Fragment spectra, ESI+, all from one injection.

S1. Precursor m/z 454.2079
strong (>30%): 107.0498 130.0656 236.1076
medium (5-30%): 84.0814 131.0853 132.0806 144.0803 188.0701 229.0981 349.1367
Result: Small ions: 130.0656 C9H8N+, 107.0498 C7H7O+, 84.0814 C5H10N+. No formula scored well. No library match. Elutes at 8.0 min.

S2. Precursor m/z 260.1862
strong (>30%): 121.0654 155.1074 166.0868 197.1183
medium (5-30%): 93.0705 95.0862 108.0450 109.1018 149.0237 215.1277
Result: Small ions: 155.1074 C9H15O2+, 109.1018 C8H13+, 95.0862 C7H11+. Formula candidates: C13H26NO4+ (63% of fragment height). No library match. Elutes at 8.0 min.

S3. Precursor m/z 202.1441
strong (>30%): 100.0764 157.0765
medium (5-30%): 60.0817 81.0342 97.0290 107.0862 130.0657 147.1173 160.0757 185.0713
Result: Best ion formula, uncertain: C10H20NO3+. Elutes at 8.0 min.

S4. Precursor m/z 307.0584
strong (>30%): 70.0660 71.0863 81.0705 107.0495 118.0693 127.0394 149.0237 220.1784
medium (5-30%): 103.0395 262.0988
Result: Small ions: 149.0237 C8H5O3+, 127.0394 C6H7O3+, 107.0495 C7H7O+, 103.0395 C4H7O3+, 81.0705 C6H9+, 71.0863 C5H11+, 70.0660 C4H8N+. No formula scored well. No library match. Elutes at 8.0 min.

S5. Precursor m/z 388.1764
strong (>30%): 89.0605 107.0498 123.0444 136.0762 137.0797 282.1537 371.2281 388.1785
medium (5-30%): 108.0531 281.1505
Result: Small ions: 136.0762 C8H10NO+, 123.0444 C7H7O2+, 107.0498 C7H7O+, 89.0605 C4H9O2+. No formula scored well. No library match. Elutes at 8.0 min.

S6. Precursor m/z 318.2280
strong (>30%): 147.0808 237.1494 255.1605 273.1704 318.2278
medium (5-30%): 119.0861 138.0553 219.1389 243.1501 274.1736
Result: Precursor loses C2H7N to 273.1704. Formula candidates: C16H32NO5+ (78% of fragment height). If C16H32NO5+: assigned ions: 273.1704 C14H25O5+, 255.1605 C14H23O4+, 237.1494 C14H21O3+, 219.1389 C14H19O2+, 147.0808 C10H11O+, 138.0553 C7H8NO2+, 119.0861 C9H11+. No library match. Elutes at 8.1 min.

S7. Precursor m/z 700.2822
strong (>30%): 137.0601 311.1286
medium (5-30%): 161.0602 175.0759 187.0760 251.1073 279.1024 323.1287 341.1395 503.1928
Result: Tentatively COc1cc(C2Oc3c(OC)cc(C=CCOC4OC(CO)C(O)C(O)C4O)cc3C2CO)ccc1OC1OC(CO)C(O)C(O)C1O or a related isomer (C32H42O16, [M+NH4]+). (p = 0.52). Elutes at 8.1 min.
Peaks: 503.1928 C26H31O10+ | 341.1395 C20H21O5+ | 323.1287 C20H19O4+ | 311.1286 C19H19O4+ | 279.1024 C18H15O3+ | 251.1073 C17H15O2+ | 187.0760 C12H11O2+ | 175.0759 C11H11O2+ | 161.0602 C10H9O2+ | 137.0601 C8H9O2+

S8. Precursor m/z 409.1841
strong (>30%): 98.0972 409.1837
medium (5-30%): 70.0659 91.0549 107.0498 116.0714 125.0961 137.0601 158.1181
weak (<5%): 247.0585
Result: Small ions: 158.1181 C8H16NO2+, 116.0714 C5H10NO2+, 107.0498 C7H7O+, 98.0972 C6H12N+, 91.0549 C7H7+, 70.0659 C4H8N+. No formula scored well. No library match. Elutes at 8.1 min.

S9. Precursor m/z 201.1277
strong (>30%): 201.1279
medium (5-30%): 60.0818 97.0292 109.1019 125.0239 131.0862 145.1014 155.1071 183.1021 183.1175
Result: Best ion formula, uncertain: C14H17O+. (p = 0.77). Elutes at 8.1 min.
Peaks: 201.1279 C14H17O+ precursor | 183.1175 C14H15+ (H2O lost) | 145.1014 C11H13+ (C3H4O lost) | 131.0862 C10H11+ (C4H6O lost) | 109.1019 C8H13+ (C6H4O lost)

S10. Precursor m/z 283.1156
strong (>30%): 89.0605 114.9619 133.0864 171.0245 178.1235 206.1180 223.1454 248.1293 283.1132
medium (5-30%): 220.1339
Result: Small ions: 133.0864 C6H13O3+, 89.0605 C4H9O2+. No formula scored well. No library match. Elutes at 8.1 min.

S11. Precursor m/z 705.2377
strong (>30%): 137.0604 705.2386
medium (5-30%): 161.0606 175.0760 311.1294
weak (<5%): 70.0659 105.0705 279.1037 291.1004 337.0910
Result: Small ions: 137.0604 C8H9O2+, 105.0705 C8H9+, 70.0659 C4H8N+. No formula scored well. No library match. Elutes at 8.1 min.

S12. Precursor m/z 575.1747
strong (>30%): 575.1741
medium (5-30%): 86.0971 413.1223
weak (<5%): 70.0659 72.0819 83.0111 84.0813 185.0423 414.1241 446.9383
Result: Precursor loses C6H10O5 to 413.1223. Small ions: 86.0971 C5H12N+, 84.0813 C5H10N+, 70.0659 C4H8N+. No formula scored well. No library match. Elutes at 8.1 min.

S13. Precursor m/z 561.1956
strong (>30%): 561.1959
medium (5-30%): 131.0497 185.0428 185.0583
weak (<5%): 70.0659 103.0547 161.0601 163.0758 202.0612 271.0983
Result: Small ions: 103.0547 C8H7+, 70.0659 C4H8N+. No formula scored well. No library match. Elutes at 8.1 min.

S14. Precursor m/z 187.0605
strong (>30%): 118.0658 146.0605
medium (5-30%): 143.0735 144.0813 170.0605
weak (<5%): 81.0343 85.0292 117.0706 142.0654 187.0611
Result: Ion formula C8H11O5+; adduct and structure open. This scan alone may not settle the call. Much of the strong signal is not assigned to this ion. Elutes at 8.1 min.

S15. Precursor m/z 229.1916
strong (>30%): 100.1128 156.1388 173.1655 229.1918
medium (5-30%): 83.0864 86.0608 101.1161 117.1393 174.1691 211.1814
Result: Likely N-[6-(propanoylamino)hexyl]propanamide, CCC(=O)NCCCCCCNC(=O)CC (C12H24N2O2, [M+H]+). Class: Carboxylic acids and derivatives. (p = 0.72). Elutes at 8.1 min.
Peaks: 229.1918 C12H25N2O2+ precursor | 211.1814 C12H23N2O+ (H2O lost) | 173.1655 C9H21N2O+ (*NCCCCCCNC(=O)CC) | 156.1388 C9H18NO+ (*CCCCCCNC(=O)CC) | 117.1393 C6H17N2+ | 100.1128 C6H14N+ | 86.0608 C4H8NO+ (*CNC(=O)CC) | 83.0864 C6H11+
Chance of each structure for C12H24N2O2 [M+H]+: N-[6-(propanoylamino)hexyl]propanamide, CCC(=O)NCCCCCCNC(=O)CC, p=0.72 | other, p=0.28

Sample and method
Source: Cyrtopodium glutiniferum
Acquired on: Q Exactive Plus
Preparation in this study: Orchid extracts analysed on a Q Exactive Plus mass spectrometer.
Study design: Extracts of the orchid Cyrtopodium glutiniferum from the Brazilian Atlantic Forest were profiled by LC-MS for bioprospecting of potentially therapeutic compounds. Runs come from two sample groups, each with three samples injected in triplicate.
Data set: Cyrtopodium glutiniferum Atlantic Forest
